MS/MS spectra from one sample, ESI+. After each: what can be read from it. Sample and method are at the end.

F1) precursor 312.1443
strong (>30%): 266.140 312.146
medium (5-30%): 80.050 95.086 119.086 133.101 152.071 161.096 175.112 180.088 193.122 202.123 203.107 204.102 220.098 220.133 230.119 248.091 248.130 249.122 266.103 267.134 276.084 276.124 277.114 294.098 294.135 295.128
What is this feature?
C15H22NO6+; most likely C15H21NO6 as [M+H]+. No structure assigned. RT 2.1 min.

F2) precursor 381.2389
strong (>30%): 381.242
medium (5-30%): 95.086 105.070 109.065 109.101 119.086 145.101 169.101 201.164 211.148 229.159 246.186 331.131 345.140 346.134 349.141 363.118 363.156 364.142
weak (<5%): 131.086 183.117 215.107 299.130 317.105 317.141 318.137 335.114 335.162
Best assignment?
Tentative formulas, best first: C20H33N2O5+ (54% of fragment height). Low-mass fragments fit 169.101 C13H13+, 145.101 C11H13+, 131.086 C10H11+, 119.086 C9H11+, 109.101 C8H13+, 109.065 C7H9O+, 105.070 C8H9+, 95.086 C7H11+. RT 3.5 min.

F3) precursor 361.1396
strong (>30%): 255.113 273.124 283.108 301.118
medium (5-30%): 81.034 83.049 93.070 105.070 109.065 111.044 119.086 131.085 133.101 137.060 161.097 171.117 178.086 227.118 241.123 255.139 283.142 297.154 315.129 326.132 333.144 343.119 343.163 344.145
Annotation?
Tentative formulas, best first: C18H21N2O6+ (70% of fragment height). The first would be C18H20N2O6 as [M+H]+. Under C18H21N2O6+: fragments: 333.144 C17H21N2O5+, 301.118 C16H17N2O4+, 283.108 C16H15N2O3+, 273.124 C15H17N2O3+, 255.139 C17H19O2+, 255.113 C15H15N2O2+, 241.123 C16H17O2+, 227.118 C14H15N2O+, 178.086 C10H12NO2+, 171.117 C13H15+, 161.097 C11H13O+, 137.060 C8H9O2+, 131.085 C10H11+, 119.086 C9H11+, 111.044 C6H7O2+, 109.065 C7H9O+, 105.070 C8H9+, 93.070 C7H9+, 83.049 C5H7O+, 81.034 C5H5O+. Precursor loses CO to 333.144, C2H4O2 to 301.118. RT 5.3 min.

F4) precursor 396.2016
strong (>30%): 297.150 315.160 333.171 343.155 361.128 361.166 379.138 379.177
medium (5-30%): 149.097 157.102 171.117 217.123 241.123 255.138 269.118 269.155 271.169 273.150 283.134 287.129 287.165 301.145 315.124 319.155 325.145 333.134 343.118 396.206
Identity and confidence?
C20H30NO7+; most likely C20H26O7 as [M+NH4]+. No structure assigned. RT 6.0 min.
Annotated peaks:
- 149.097: C10H13O+
- 157.102: C12H13+
- 171.117: C13H15+
- 217.123: C14H17O2+ (C6H13NO5 lost)
- 255.138: C17H19O2+ (C3H11NO5 lost)
- 269.118: C17H17O3+ (C3H13NO4 lost)
- 269.155: C18H21O2+ (C2H9NO5 lost)
- 271.169: C18H23O2+ (C2H7NO5 lost)
- 273.150: C17H21O3+ (C3H9NO4 lost)
- 283.134: C18H19O3+ (C2H11NO4 lost)
- 287.165: C18H23O3+ (C2H7NO4 lost)
- 315.124: C18H19O5+ (C2H11NO2 lost)
- 315.160: C19H23O4+ (CH7NO3 lost)
- 325.145: C20H21O4+ (H9NO3 lost)
- 333.134: C18H21O6+ (C2H9NO lost)
- 333.171: C19H25O5+ (CH5NO2 lost)
- 343.155: C20H23O5+ (2 H2O + NH3 lost)
- 379.177: C20H27O7+ (NH3 lost)
- 396.206: C20H30NO7+ precursor

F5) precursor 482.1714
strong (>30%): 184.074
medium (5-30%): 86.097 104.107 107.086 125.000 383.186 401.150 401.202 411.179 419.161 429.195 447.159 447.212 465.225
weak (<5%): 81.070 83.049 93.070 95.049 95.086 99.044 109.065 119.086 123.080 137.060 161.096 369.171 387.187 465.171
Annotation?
Low-mass fragments fit 107.086 C8H11+, 104.107 C5H14NO+, 86.097 C5H12N+. RT 6.3 min.

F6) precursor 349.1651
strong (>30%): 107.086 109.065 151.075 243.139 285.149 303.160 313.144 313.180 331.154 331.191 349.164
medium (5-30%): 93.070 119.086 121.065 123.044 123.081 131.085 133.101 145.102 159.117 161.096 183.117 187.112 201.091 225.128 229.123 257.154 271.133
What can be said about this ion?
C19H25O6+; most likely C19H24O6 as [M+H]+. No structure assigned. RT 6.4 min.
Annotated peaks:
- 93.070: C7H9+
- 107.086: C8H11+
- 109.065: C7H9O+
- 119.086: C9H11+
- 121.065: C8H9O+
- 123.044: C7H7O2+
- 123.081: C8H11O+
- 131.085: C10H11+
- 145.102: C11H13+
- 151.075: C9H11O2+ (C10H14O4 lost)
- 159.117: C12H15+ (C7H10O6 lost)
- 161.096: C11H13O+ (C8H12O5 lost)
- 183.117: C14H15+ (C5H10O6 lost)
- 187.112: C13H15O+ (C6H10O5 lost)
- 201.091: C13H13O2+ (C6H12O4 lost)
- 225.128: C16H17O+ (C3H8O5 lost)
- 229.123: C15H17O2+ (C4H8O4 lost)
- 243.139: C16H19O2+ (C3H6O4 lost)
- 257.154: C17H21O2+ (C2H4O4 lost)
- 271.133: C17H19O3+ (C2H6O3 lost)
- 285.149: C18H21O3+ (CH2O2 + H2O lost)
- 303.160: C18H23O4+ (CH2O2 lost)
- 313.144: C19H21O4+ (2 H2O lost)
- 331.154: C19H23O5+ (H2O lost)
- 349.164: C19H25O6+ precursor

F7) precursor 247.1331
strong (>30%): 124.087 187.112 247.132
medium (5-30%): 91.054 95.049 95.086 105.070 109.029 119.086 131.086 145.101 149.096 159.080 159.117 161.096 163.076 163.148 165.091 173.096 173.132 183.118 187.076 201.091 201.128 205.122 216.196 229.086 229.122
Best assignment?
Ion formula C15H19O3+; adduct and structure open. RT 6.6 min.
Chance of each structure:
- artemisinin, CC1CCC2C(C)C(=O)OC3OC4(C)CCC1C32OO4 as [M+H-2H2O]+ (0.12)
- Zederone, CC1=CCCC2(C)OC2C(=O)c2c(C)coc2C1 as [M+H]+ (0.04)
- none of these (0.84)
Annotated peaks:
- 91.054: C7H7+ (C8H12O3 lost)
- 95.049: C6H7O+ (C9H12O2 lost)
- 95.086: C7H11+ (C8H8O3 lost)
- 105.070: C8H9+ (C7H10O3 lost)
- 109.029: C6H5O2+ (C9H14O lost)
- 119.086: C9H11+ (C6H8O3 lost)
- 131.086: C10H11+ (C5H8O3 lost)
- 145.101: C11H13+ (C4H6O3 lost)
- 149.096: C10H13O+ (C5H6O2 lost)
- 159.080: C11H11O+ (C4H8O2 lost)
- 159.117: C12H15+ (C3H4O3 lost)
- 161.096: C11H13O+ (C4H6O2 lost)
- 163.076: C10H11O2+ (C5H8O lost)
- 163.148: C12H19+ (C3O3 lost)
- 165.091: C10H13O2+ (C5H6O lost)
- 173.096: C12H13O+ (C3H6O2 lost)
- 173.132: C13H17+ (C2H2O3 lost)
- 183.118: C14H15+ (CH2O2 + H2O lost)
- 187.076: C12H11O2+ (C3H8O lost)
- 187.112: C13H15O+ (C2H4O2 lost)
- 201.091: C13H13O2+ (C2H6O lost)
- 201.128: C14H17O+ (CH2O2 lost)
- 205.122: C13H17O2+ (C2H2O lost)
- 229.122: C15H17O2+ (H2O lost)
- 247.132: C15H19O3+ precursor

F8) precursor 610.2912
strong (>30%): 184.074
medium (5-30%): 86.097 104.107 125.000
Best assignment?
Low-mass fragments fit 104.107 C5H14NO+, 86.097 C5H12N+. RT 7.4 min.

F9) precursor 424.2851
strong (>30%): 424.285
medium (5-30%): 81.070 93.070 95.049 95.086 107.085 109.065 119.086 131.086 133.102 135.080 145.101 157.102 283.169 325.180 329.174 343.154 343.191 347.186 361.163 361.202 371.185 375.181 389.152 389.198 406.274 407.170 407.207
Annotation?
Best ion formula, uncertain: C27H38NO3+. Another ion of the same compound would help confirm this. RT 7.5 min.
Annotated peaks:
- 81.070: C6H9+
- 93.070: C7H9+
- 95.049: C6H7O+
- 95.086: C7H11+
- 107.085: C8H11+
- 109.065: C7H9O+
- 119.086: C9H11+
- 131.086: C10H11+
- 135.080: C9H11O+
- 145.101: C11H13+
- 157.102: C12H13+
- 283.169: C19H23O2+ (C8H15NO lost)
- 325.180: C21H25O3+ (C6H13N lost)
- 406.274: C27H36NO2+ (H2O lost)
- 424.285: C27H38NO3+ precursor

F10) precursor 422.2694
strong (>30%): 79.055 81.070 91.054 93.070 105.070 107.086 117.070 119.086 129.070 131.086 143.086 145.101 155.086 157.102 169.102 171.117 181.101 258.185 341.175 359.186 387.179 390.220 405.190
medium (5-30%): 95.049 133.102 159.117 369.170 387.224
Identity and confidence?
Best ion formula, uncertain: C27H36NO3+. Another ion of the same compound would help confirm this. RT 7.6 min.
Annotated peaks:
- 79.055: C6H7+
- 81.070: C6H9+
- 91.054: C7H7+
- 93.070: C7H9+
- 95.049: C6H7O+
- 105.070: C8H9+
- 107.086: C8H11+
- 117.070: C9H9+
- 119.086: C9H11+
- 129.070: C10H9+
- 131.086: C10H11+
- 143.086: C11H11+
- 145.101: C11H13+
- 155.086: C12H11+
- 157.102: C12H13+
- 159.117: C12H15+
- 169.102: C13H13+
- 171.117: C13H15+
- 181.101: C14H13+
- 258.185: C17H24NO+ (C10H12O2 lost)
- 390.220: C26H30O3+•

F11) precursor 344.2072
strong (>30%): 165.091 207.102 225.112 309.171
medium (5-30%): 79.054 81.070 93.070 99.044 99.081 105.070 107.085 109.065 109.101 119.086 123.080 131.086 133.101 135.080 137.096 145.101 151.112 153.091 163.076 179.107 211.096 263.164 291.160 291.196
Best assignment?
[M+NH4]+ of C17H26O6; a weak lead is CC(=O)OC1C=C(CO)C(=O)C(OC(=O)CC(C)C)C1C(C)C or something close to it. RT 7.7 min.
Chance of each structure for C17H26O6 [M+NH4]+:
- CC(=O)OC1C=C(CO)C(=O)C(OC(=O)CC(C)C)C1C(C)C (0.14)
- CCC(C)C(=O)OC1C=C(CO)C(=O)C(OC(C)=O)C1C(C)C (0.06)
- none of these (0.80)
Annotated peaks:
- 79.054: C6H7+
- 81.070: C6H9+
- 93.070: C7H9+
- 99.044: C5H7O2+
- 99.081: C6H11O+
- 105.070: C8H9+
- 107.085: C8H11+
- 109.065: C7H9O+
- 109.101: C8H13+
- 119.086: C9H11+
- 123.080: C8H11O+
- 131.086: C10H11+
- 135.080: C9H11O+
- 137.096: C9H13O+
- 145.101: C11H13+ (C6H17NO6 lost)
- 151.112: C10H15O+ (C7H15NO5 lost)
- 153.091: C9H13O2+ (C8H17NO4 lost)
- 163.076: C10H11O2+ (C7H19NO4 lost)
- 165.091: C10H13O2+ (C7H17NO4 lost)
- 179.107: C11H15O2+ (C6H15NO4 lost)
- 211.096: C11H15O4+ (C6H15NO2 lost)
- 225.112: C12H17O4+ (C5H13NO2 lost)
- 263.164: C16H23O3+ (CH7NO3 lost)
- 291.160: C17H23O4+ (2 H2O + NH3 lost)
- 309.171: C17H25O5+ (H2O + NH3 lost)

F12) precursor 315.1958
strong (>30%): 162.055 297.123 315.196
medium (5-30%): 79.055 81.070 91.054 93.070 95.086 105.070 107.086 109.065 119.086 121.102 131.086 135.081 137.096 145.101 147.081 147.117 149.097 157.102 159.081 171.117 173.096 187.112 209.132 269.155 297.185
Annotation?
Ion formula C20H27O3+; adduct and structure open. RT 7.8 min.
Annotated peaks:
- 79.055: C6H7+
- 81.070: C6H9+
- 91.054: C7H7+
- 93.070: C7H9+
- 95.086: C7H11+
- 105.070: C8H9+
- 107.086: C8H11+
- 109.065: C7H9O+
- 119.086: C9H11+ (C11H16O3 lost)
- 121.102: C9H13+ (C11H14O3 lost)
- 131.086: C10H11+ (C10H16O3 lost)
- 135.081: C9H11O+ (C11H16O2 lost)
- 137.096: C9H13O+ (C11H14O2 lost)
- 145.101: C11H13+ (C9H14O3 lost)
- 147.081: C10H11O+ (C10H16O2 lost)
- 147.117: C11H15+ (C9H12O3 lost)
- 149.097: C10H13O+ (C10H14O2 lost)
- 157.102: C12H13+ (C8H14O3 lost)
- 159.081: C11H11O+ (C9H16O2 lost)
- 171.117: C13H15+ (C7H12O3 lost)
- 173.096: C12H13O+ (C8H14O2 lost)
- 187.112: C13H15O+ (C7H12O2 lost)
- 209.132: C16H17+ (C4H10O3 lost)
- 269.155: C18H21O2+ (C2H6O lost)
- 297.185: C20H25O2+ (H2O lost)
- 315.196: C20H27O3+ precursor

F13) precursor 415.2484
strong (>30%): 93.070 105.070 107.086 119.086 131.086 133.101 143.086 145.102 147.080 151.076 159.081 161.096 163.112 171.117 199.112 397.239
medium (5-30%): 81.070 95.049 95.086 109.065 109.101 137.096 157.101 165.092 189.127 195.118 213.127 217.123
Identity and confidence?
C25H35O5+; most likely C25H34O5 as [M+H]+. No structure assigned. RT 8.1 min.
Annotated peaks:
- 81.070: C6H9+
- 93.070: C7H9+
- 95.049: C6H7O+
- 95.086: C7H11+
- 105.070: C8H9+
- 107.086: C8H11+
- 109.065: C7H9O+
- 109.101: C8H13+
- 119.086: C9H11+
- 131.086: C10H11+
- 137.096: C9H13O+
- 143.086: C11H11+
- 145.102: C11H13+
- 147.080: C10H11O+
- 151.076: C9H11O2+
- 157.101: C12H13+
- 159.081: C11H11O+
- 161.096: C11H13O+
- 163.112: C11H15O+
- 165.092: C10H13O2+
- 171.117: C13H15+
- 189.127: C13H17O+
- 195.118: C15H15+
- 199.112: C14H15O+
- 213.127: C15H17O+
- 217.123: C14H17O2+ (C11H18O3 lost)

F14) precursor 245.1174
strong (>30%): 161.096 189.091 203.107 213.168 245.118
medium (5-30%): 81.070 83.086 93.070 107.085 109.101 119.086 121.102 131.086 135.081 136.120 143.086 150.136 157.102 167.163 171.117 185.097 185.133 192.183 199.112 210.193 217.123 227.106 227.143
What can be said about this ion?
Ion formula C15H17O3+; adduct and structure open. RT 8.2 min.
Annotated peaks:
- 81.070: C6H9+ (C9H8O3 lost)
- 83.086: C6H11+ (C9H6O3 lost)
- 93.070: C7H9+ (C8H8O3 lost)
- 107.085: C8H11+ (C7H6O3 lost)
- 109.101: C8H13+ (C7H4O3 lost)
- 119.086: C9H11+ (C6H6O3 lost)
- 121.102: C9H13+ (C6H4O3 lost)
- 131.086: C10H11+ (C5H6O3 lost)
- 135.081: C9H11O+ (C6H6O2 lost)
- 143.086: C11H11+ (C4H6O3 lost)
- 157.102: C12H13+ (C3H4O3 lost)
- 161.096: C11H13O+ (C4H4O2 lost)
- 171.117: C13H15+ (C2H2O3 lost)
- 185.097: C13H13O+ (C2H4O2 lost)
- 189.091: C12H13O2+ (C3H4O lost)
- 199.112: C14H15O+ (CH2O2 lost)
- 203.107: C13H15O2+ (C2H2O lost)
- 217.123: C14H17O2+ (CO lost)
- 245.118: C15H17O3+ precursor

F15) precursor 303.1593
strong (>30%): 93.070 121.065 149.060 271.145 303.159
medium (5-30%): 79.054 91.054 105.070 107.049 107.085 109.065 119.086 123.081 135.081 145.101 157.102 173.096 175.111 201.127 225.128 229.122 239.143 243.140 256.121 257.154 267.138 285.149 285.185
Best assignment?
Ion formula C18H23O4+; adduct and structure open. RT 8.3 min.
Annotated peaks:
- 79.054: C6H7+
- 91.054: C7H7+
- 93.070: C7H9+
- 105.070: C8H9+ (C10H14O4 lost)
- 107.049: C7H7O+ (C11H16O3 lost)
- 107.085: C8H11+ (C10H12O4 lost)
- 109.065: C7H9O+ (C11H14O3 lost)
- 119.086: C9H11+ (C9H12O4 lost)
- 121.065: C8H9O+ (C10H14O3 lost)
- 123.081: C8H11O+ (C10H12O3 lost)
- 135.081: C9H11O+ (C9H12O3 lost)
- 145.101: C11H13+ (C7H10O4 lost)
- 149.060: C9H9O2+ (C9H14O2 lost)
- 157.102: C12H13+ (C6H10O4 lost)
- 173.096: C12H13O+ (C6H10O3 lost)
- 175.111: C12H15O+ (C6H8O3 lost)
- 201.127: C14H17O+ (C4H6O3 lost)
- 225.128: C16H17O+ (C2H6O3 lost)
- 229.122: C15H17O2+ (C3H6O2 lost)
- 239.143: C17H19O+ (CH2O2 + H2O lost)
- 257.154: C17H21O2+ (CH2O2 lost)
- 267.138: C18H19O2+ (2 H2O lost)
- 285.149: C18H21O3+ (H2O lost)
- 303.159: C18H23O4+ precursor

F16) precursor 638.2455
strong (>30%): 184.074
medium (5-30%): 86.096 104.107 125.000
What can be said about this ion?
Low-mass fragments fit 104.107 C5H14NO+, 86.096 C5H12N+. Often a marker: 104.107 (choline); isomers are possible. RT 8.5 min.

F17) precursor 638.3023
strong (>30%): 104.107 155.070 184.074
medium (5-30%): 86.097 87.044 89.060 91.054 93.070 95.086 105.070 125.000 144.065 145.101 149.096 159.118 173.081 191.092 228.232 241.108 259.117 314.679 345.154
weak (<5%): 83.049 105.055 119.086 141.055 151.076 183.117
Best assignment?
Low-mass fragments fit 155.070 C8H11O3+, 149.096 C10H13O+, 145.101 C11H13+, 105.070 C8H9+, 104.107 C5H14NO+, 95.086 C7H11+, 93.070 C7H9+, 91.054 C7H7+, 89.060 C4H9O2+, 87.044 C4H7O2+, 86.097 C5H12N+. Often a marker: 104.107 (choline); isomers are possible. RT 8.7 min.

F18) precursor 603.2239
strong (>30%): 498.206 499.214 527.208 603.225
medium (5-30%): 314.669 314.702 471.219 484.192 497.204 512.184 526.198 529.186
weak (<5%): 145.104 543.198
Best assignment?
Best ion formula, uncertain: C35H31N4O6+. RT 11.1 min.
Chance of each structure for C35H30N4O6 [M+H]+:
- C=CC1=C(C)C2=NC1=CC1=C(C)C3=C(O)C(O)(C(=O)OC)C(=C4N=C(C=c5[nH]c(c(C=C)c5C)=C2)C(C)=C4C=CC(=O)O)C3=N1 (0.46)
- none of these (0.54)
Annotated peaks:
- 471.219: C31H27N4O+ (C4H4O5 lost)
- 484.192: C33H26NO3+ (C2H5N3O3 lost)
- 498.206: C34H28NO3+ (CH3N3O3 lost)
- 499.214: C32H27N4O2+ (C3H4O4 lost)
- 526.198: C30H28N3O6+ (C5H3N lost)
- 527.208: C33H27N4O3+ (C2H4O3 lost)
- 529.186: C32H25N4O4+ (C3H6O2 lost)
- 603.225: C35H31N4O6+ precursor

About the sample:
Source given for the study: Ocean Environmental Samples
Instrument: Q Exactive
Sample: method: Q Exactive
Title: 220420 EcoHABMBARI0421 EnvMetabOrbi
